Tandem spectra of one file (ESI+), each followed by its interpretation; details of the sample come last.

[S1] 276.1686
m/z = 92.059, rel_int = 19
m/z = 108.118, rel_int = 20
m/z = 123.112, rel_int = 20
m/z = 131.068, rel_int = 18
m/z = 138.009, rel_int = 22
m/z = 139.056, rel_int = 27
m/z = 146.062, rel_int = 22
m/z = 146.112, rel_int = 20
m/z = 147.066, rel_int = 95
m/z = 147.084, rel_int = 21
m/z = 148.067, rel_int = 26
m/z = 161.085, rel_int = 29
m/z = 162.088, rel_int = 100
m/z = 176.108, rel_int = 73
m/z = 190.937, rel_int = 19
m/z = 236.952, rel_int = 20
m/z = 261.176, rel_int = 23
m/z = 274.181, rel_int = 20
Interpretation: Tentative composition C15H22N3O2+. Some main peaks are unassigned, so the spectrum may be mixed. Eluted at 3.1 min.

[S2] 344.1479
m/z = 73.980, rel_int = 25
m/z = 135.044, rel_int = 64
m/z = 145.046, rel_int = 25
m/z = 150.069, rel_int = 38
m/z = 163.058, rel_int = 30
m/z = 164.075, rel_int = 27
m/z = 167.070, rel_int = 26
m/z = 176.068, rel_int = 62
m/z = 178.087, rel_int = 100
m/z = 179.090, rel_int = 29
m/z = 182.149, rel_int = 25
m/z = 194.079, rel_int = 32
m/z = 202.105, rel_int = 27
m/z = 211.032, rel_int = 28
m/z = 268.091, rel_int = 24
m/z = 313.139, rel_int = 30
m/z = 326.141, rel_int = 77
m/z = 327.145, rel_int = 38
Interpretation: Tentative composition C19H22NO5+. Confidence 0.58. Eluted at 3.4 min.
Fragment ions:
- 135.044 C8H7O2+
- 163.058 C6H11O5+
- 167.070 C9H11O3+
- 176.068 C10H10NO2+
- 178.087 C10H12NO2+
- 194.079 C10H12NO3+
- 202.105 C9H16NO4+
- 326.141 C19H20NO4+

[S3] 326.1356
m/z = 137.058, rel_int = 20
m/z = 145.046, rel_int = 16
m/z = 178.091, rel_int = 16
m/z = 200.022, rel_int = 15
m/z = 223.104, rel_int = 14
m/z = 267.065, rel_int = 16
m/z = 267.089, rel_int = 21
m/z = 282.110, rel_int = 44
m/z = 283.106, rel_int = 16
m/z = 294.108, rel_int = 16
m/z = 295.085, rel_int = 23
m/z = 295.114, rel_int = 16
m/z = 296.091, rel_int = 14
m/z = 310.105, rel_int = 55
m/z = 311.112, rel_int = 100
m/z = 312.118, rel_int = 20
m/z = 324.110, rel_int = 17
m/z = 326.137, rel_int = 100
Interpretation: Tentative composition C19H20NO4+. Eluted at 3.4 min.

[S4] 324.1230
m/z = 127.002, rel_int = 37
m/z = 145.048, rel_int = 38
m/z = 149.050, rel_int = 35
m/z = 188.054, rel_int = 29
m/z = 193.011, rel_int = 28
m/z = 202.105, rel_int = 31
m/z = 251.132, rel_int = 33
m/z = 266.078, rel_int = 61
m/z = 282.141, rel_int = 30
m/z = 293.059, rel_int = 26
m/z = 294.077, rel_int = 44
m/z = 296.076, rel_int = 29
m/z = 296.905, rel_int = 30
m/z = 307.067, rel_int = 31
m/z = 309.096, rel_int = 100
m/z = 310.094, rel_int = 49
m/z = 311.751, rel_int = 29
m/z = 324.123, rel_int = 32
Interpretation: Tentative composition C19H18NO4+. Some main peaks are unassigned, so the spectrum may be mixed. Eluted at 3.5 min.

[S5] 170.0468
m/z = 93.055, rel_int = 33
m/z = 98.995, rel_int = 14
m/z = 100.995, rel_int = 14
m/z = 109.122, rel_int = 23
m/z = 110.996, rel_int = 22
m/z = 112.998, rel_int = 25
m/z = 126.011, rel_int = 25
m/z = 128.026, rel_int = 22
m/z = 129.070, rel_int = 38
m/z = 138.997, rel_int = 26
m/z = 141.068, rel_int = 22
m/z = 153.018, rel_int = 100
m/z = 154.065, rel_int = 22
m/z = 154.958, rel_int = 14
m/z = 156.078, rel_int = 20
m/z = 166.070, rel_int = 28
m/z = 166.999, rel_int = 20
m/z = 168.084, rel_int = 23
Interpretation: Tentative composition C7H9ClN3+. Some main peaks are unassigned, so the spectrum may be mixed. Eluted at 3.9 min.

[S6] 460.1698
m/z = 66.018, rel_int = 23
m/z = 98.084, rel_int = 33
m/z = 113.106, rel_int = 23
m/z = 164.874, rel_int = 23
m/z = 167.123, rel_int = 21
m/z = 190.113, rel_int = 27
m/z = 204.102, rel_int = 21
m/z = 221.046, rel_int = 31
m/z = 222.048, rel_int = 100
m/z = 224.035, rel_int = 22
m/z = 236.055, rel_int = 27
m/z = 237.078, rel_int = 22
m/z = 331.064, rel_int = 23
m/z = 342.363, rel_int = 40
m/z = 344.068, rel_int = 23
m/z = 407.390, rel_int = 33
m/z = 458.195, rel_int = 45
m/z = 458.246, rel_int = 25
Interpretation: [M+Na]+ of C22H26F3N3OS; a weak lead is Fluphenazine, OCCN1CCN(CCCN2c3ccccc3Sc3ccc(C(F)(F)F)cc32)CC1 or something close to it. Another ion of the same compound would help confirm this. Confidence 0.58. Eluted at 4.3 min.
Fragment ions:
- 113.106 C6H13N2+
- 221.046 C12H7FN2Na+

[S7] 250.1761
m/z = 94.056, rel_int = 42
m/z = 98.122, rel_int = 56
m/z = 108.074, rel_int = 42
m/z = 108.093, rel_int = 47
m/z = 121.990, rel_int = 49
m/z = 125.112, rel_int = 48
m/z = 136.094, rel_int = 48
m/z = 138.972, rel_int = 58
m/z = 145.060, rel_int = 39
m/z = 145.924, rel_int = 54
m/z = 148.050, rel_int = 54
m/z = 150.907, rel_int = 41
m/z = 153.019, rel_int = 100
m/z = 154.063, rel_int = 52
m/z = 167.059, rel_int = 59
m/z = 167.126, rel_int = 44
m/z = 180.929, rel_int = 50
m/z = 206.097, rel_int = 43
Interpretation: Tentative composition C13H25NNaO2+. Another ion of the same compound would help confirm this. Some main peaks are unassigned, so the spectrum may be mixed. Eluted at 4.6 min.

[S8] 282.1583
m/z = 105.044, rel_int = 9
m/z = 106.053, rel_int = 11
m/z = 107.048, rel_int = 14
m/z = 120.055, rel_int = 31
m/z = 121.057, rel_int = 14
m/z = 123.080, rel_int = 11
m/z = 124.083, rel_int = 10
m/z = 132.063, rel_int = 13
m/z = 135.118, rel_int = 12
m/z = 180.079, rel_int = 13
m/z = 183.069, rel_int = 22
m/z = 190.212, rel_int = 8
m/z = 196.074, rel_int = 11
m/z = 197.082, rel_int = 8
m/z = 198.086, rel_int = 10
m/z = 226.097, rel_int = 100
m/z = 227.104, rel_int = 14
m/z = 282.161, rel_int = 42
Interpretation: Tentative composition C17H20N3O+. Confidence 0.58. Eluted at 7.5 min.
Fragment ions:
- 105.044 C6H5N2+
- 107.048 C7H7O+
- 120.055 C6H6N3+
- 123.080 C8H11O+
- 135.118 C10H15+
- 180.079 C13H10N+
- 196.074 C13H10NO+
- 226.097 C13H12N3O+
- 282.161 C17H20N3O+ (precursor)
Possible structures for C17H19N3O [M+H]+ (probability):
- 2-(benzotriazol-2-yl)-6-tert-butyl-4-methylphenol, Cc1cc(-n2nc3ccccc3n2)c(O)c(C(C)(C)C)c1 (0.18)
- other (0.82)

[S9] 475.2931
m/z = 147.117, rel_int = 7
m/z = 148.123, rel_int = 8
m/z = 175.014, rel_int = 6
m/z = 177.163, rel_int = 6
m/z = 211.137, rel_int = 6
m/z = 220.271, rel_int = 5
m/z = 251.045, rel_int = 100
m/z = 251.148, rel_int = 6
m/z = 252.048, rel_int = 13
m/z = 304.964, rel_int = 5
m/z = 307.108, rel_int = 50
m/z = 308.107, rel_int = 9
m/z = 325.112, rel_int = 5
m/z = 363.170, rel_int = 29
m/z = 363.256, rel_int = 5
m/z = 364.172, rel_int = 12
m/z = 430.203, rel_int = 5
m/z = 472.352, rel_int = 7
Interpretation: Tentatively bis(2,4-ditert-butylphenyl) hydrogen phosphate, CC(C)(C)c1ccc(OP(=O)(O)Oc2ccc(C(C)(C)C)cc2C(C)(C)C)c(C(C)(C)C)c1 (C28H43O4P, [M+H]+). This scan alone may not settle the call. Confidence 0.59. Eluted at 7.5 min.
Fragment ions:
- 147.117 C11H15+
- 175.014 C6H8O4P+
- 177.163 C13H21+
- 251.045 C12H12O4P+
- 307.108 C16H20O4P+
- 363.170 C20H28O4P+
Possible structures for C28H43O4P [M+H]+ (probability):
- bis(2,4-ditert-butylphenyl) hydrogen phosphate, CC(C)(C)c1ccc(OP(=O)(O)Oc2ccc(C(C)(C)C)cc2C(C)(C)C)c(C(C)(C)C)c1 (0.59)
- other (0.41)

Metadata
Acquired on: maXis
Sample: run type: standard; dose: 10 µM; extract: methanol
Study: NIH Pharmacologically Active Library
Repository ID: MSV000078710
